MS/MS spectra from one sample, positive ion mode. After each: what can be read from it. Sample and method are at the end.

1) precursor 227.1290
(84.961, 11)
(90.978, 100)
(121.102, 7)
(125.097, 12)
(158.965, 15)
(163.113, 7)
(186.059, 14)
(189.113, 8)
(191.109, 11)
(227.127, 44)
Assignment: Tentative composition C12H19O4+. May be an in-source fragment. Much of the strong signal is not assigned to this ion. The spectrum may be mixed. RT 23.2 min. CE 25.

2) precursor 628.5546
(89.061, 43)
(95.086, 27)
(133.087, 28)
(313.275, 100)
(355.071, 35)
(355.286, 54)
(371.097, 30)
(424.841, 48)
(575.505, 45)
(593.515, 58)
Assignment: The ion is C37H74NO6+. This scan alone may not settle the call. RT 23.2 min. CE 25.

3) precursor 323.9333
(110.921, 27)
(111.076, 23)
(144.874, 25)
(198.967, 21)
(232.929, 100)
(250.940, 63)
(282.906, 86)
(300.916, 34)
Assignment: Likely inorganic or metal-containing ion. RT 23.2 min. CE 25.

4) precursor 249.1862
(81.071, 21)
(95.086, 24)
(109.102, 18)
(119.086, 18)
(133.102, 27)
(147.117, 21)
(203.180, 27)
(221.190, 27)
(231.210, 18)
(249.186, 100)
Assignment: The ion is C16H25O2+. RT 23.3 min. CE 25.
Peak assignments: 249.186: C16H25O2+ precursor | 147.117: C11H15+ | 133.102: C10H13+ | 119.086: C9H11+ | 109.102: C8H13+ | 95.086: C7H11+ | 81.071: C6H9+

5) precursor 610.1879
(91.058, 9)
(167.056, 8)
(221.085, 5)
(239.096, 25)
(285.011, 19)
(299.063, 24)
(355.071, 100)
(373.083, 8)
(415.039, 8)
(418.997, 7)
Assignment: Likely siloxane background ion. RT 23.3 min. CE 25.

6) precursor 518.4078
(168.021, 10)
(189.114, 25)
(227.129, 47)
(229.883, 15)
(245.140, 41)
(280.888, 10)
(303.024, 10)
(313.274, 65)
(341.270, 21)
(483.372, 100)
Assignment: Tentative composition C28H56NO7+. RT 23.3 min. CE 25.
Peak assignments: 483.372: C28H51O6+ loss of H2O + NH3 | 245.140: C12H21O5+ | 227.129: C12H19O4+ | 189.114: C9H17O4+

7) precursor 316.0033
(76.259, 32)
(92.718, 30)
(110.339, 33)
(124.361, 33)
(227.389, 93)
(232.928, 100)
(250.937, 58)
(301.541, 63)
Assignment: Likely inorganic or metal-containing ion. This scan alone may not settle the call. RT 23.3 min. CE 25.

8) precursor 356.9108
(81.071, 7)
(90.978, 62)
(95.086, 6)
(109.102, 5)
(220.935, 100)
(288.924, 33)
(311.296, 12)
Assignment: Small ions: 109.102 C8H13+, 95.086 C7H11+, 81.071 C6H9+. RT 23.3 min. CE 25.

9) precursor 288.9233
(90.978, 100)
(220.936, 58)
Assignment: Likely inorganic or metal-containing ion. RT 23.3 min. CE 25.

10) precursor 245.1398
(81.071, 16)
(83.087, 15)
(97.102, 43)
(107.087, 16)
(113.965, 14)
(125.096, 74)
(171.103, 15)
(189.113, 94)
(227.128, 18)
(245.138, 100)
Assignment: Candidate ion formulas, none certain: C12H21O5+ (score 0.93, explains 72%). If right, neutral C12H20O5, [M+H]+. If C12H21O5+: fragments: 189.113 C9H17O4+, 171.103 C9H15O3+, 125.096 C8H13O+, 107.087 C8H11+, 97.102 C7H13+, 83.087 C6H11+, 81.071 C6H9+. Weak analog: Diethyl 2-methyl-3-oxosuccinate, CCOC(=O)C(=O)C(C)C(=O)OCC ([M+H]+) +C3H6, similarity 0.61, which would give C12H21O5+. The spectrum may be mixed. RT 23.3 min. CE 25.

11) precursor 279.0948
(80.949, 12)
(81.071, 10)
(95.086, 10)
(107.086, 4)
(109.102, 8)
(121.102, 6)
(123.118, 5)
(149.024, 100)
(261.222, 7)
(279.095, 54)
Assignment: Tentative composition C18H16OP+. The call may need more than this one scan. Much of the strong signal is not assigned to this ion. The spectrum may be mixed. RT 23.4 min. CE 25.

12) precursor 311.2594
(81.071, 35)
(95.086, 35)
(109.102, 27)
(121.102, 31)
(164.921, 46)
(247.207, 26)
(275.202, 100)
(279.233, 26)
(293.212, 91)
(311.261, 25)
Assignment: Tentative composition C19H35O3+. The call may need more than this one scan. The spectrum may be mixed. RT 23.4 min. CE 25.
Peak assignments: 311.261: C19H35O3+ precursor | 279.233: C18H31O2+ loss of CH4O | 247.207: C17H27O+ loss of C2H8O2 | 121.102: C9H13+ | 109.102: C8H13+ | 95.086: C7H11+ | 81.071: C6H9+

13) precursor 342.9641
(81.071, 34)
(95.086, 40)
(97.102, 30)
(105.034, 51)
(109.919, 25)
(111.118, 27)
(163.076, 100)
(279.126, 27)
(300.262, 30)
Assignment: Small ions: 111.118 C8H15+, 97.102 C7H13+, 95.086 C7H11+, 81.071 C6H9+. The spectrum may be mixed. RT 23.4 min. CE 25.

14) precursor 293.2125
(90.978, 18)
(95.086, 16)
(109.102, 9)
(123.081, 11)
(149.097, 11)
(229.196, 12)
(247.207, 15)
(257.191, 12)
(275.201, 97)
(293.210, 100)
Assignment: Mass differences fit 2 H2O to 257.191, CH2O2 to 247.207, CH2O2 + H2O to 229.196. Small ions: 123.081 C8H11O+, 109.102 C8H13+, 95.086 C7H11+. RT 23.4 min. CE 25.

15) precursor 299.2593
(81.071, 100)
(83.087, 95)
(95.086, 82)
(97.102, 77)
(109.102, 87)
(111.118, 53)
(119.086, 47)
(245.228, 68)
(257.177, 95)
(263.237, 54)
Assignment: Ion C18H35O3+, likely [M+H]+ of C18H34O3; structure open. The spectrum may be mixed. RT 23.4 min. CE 25.
Structure candidates for C18H34O3 [M+H]+, most likely first: 0.07 FA 18:1+1O, CCCCCCCCC1OC1CCCCCCCC(=O)O | 0.05 10-Oxooctadecanoic acid, CCCCCCCCC(=O)CCCCCCCCC(=O)O | 0.04 12-Oxooctadecanoic acid, CCCCCCC(=O)CCCCCCCCCCC(=O)O | 0.84 something else
Peak assignments: 245.228: C18H29+ loss of 3 H2O | 119.086: C9H11+ | 111.118: C8H15+ | 109.102: C8H13+ | 97.102: C7H13+ | 95.086: C7H11+ | 83.087: C6H11+ | 81.071: C6H9+

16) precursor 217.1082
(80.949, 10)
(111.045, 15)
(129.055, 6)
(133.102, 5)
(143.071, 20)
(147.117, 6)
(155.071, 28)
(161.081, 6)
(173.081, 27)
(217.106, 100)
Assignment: Small ions: 155.071 C8H11O3+, 129.055 C6H9O3+, 111.045 C6H7O2+. RT 23.4 min. CE 25.

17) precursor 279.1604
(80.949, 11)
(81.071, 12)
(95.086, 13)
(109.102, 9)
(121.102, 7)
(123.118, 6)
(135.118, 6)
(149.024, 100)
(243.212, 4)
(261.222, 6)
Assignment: Ion C16H23O4+, likely [M+H]+ of C16H22O4; structure open. Class: Benzene and substituted derivatives. The spectrum may be mixed. RT 23.4 min. CE 25.
Structure candidates for C16H22O4 [M+H]+, most likely first: 0.30 Dibutyl phthalate, CCCCOC(=O)c1ccccc1C(=O)OCCCC | 0.06 Octyl hydrogen phthalate, CCCCCCCCOC(=O)c1ccccc1C(=O)O | 0.06 Diisobutyl phthalate, CC(C)COC(=O)c1ccccc1C(=O)OCC(C)C | 0.05 MEHP, CCCCC(CC)COC(=O)c1ccccc1C(=O)O | 0.03 Di-tert-butyl phthalate, CC(C)(C)OC(=O)c1ccccc1C(=O)OC(C)(C)C | 0.50 something else
Peak assignments: 149.024: C8H5O3+ | 135.118: C10H15+ | 123.118: C9H15+ | 121.102: C9H13+ | 109.102: C8H13+ | 95.086: C7H11+ | 81.071: C6H9+

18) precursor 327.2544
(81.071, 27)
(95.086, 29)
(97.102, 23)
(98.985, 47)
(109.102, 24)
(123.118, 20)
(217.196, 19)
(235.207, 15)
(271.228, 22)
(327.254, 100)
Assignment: The ion is C19H35O4+. This scan alone may not settle the call. RT 23.4 min. CE 25.
Peak assignments: 327.254: C19H35O4+ precursor | 217.196: C16H25+ | 123.118: C9H15+ | 109.102: C8H13+ | 97.102: C7H13+ | 95.086: C7H11+ | 81.071: C6H9+

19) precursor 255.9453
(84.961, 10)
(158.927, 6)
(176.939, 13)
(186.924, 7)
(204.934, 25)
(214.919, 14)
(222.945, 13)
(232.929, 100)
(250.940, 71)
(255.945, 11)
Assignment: Likely inorganic or metal-containing ion. RT 23.4 min. CE 25.

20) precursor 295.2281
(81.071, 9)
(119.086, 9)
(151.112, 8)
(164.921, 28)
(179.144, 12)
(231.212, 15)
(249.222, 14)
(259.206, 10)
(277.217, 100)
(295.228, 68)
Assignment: Ion C18H31O3+, likely [M+H]+ of C18H30O3; structure open. RT 23.4 min. CE 25.

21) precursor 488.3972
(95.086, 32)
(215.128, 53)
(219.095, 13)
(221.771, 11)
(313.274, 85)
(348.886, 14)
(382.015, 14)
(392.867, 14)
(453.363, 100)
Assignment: The ion is C27H54NO6+. This scan alone may not settle the call. RT 23.5 min. CE 25.

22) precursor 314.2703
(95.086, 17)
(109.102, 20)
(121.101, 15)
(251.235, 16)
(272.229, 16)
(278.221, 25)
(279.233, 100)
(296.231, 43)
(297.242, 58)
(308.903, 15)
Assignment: Mass differences fit H2O + NH3 to 279.233. Small ions: 109.102 C8H13+, 95.086 C7H11+. The spectrum may be mixed. RT 23.5 min. CE 25.

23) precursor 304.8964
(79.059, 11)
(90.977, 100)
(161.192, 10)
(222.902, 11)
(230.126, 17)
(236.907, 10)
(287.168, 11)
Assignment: Likely inorganic or metal-containing ion. This scan alone may not settle the call. RT 23.5 min. CE 25.

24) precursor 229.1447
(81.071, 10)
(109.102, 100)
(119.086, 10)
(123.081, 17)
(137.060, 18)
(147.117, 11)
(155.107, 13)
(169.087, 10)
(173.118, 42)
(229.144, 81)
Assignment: Tentative composition C12H21O4+. May be an in-source fragment. RT 23.5 min. CE 25.
Peak assignments: 229.144: C12H21O4+ precursor | 173.118: C9H17O3+ loss of C3H4O | 169.087: C9H13O3+ loss of C3H8O | 155.107: C9H15O2+ loss of C3H6O2 | 147.117: C11H15+ loss of CH6O4 | 123.081: C8H11O+ | 119.086: C9H11+ | 109.102: C8H13+ | 81.071: C6H9+

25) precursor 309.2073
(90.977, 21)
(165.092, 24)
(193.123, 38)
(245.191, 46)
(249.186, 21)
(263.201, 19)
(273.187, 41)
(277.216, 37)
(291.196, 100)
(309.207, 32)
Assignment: The ion is C18H29O4+. RT 23.5 min. CE 25.
Peak assignments: 309.207: C18H29O4+ precursor | 273.187: C18H25O2+ loss of 2 H2O | 249.186: C16H25O2+ loss of C2H4O2 | 245.191: C17H25O+ loss of CH2O2 + H2O | 193.123: C12H17O2+ | 165.092: C10H13O2+

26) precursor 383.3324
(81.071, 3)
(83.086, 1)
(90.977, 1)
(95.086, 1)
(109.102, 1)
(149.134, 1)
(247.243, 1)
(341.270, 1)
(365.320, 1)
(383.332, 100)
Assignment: The ion is C27H43O+. Class: Steroids and steroid derivatives. This scan alone may not settle the call. RT 23.5 min. CE 25.
Structure candidates, most likely first: 0.08 7-Oxocholesterol, CC(C)CCCC(C)C1CCC2C3C(=O)C=C4CC(O)CCC4(C)C3CCC12C as [M+H-H2O]+ | 0.05 CC(C)CCCC(C)C1CCC2C3=CC=C4CC(O)CCC4(C)C3=CCC21C as [M+H]+ | 0.04 CC(C)CCCC(C)C1CCC2C3C(C=O)=C4C=CCCC4(C)C3CCC12C as [M+H]+ | 0.83 something else
Peak assignments: 383.332: C27H43O+ precursor | 247.243: C18H31+ | 149.134: C11H17+ | 109.102: C8H13+ | 95.086: C7H11+ | 83.086: C6H11+ | 81.071: C6H9+

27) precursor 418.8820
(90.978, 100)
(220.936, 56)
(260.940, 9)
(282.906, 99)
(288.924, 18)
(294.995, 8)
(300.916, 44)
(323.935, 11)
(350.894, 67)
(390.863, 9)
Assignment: Likely inorganic or metal-containing ion. RT 23.6 min. CE 25.

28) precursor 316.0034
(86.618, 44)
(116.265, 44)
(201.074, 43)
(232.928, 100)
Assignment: Likely inorganic or metal-containing ion. This scan alone may not settle the call. RT 23.6 min. CE 25.

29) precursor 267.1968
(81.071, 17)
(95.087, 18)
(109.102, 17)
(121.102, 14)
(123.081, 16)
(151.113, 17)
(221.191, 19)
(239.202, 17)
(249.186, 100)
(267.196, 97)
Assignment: Mass differences fit CO to 239.202. Small ions: 123.081 C8H11O+, 121.102 C9H13+, 109.102 C8H13+, 95.087 C7H11+, 81.071 C6H9+. RT 23.6 min. CE 25.

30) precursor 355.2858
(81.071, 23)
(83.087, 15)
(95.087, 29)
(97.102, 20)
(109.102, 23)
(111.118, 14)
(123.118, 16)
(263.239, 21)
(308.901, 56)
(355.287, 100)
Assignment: The ion is C21H39O4+. May be an in-source fragment. RT 23.6 min. CE 25.
Peak assignments: 355.287: C21H39O4+ precursor | 263.239: C18H31O+ loss of C3H8O3 | 123.118: C9H15+ | 111.118: C8H15+ | 109.102: C8H13+ | 97.102: C7H13+ | 95.087: C7H11+ | 83.087: C6H11+ | 81.071: C6H9+

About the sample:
Organism or sample type: Mus musculus
Acquired on: Thermo Q Exactive Plus Orbitrap
Genotype: wild type
Treatment: normal diet
Material: liver
Time: 16 weeks
Method: positive mode, reversed phase C18
This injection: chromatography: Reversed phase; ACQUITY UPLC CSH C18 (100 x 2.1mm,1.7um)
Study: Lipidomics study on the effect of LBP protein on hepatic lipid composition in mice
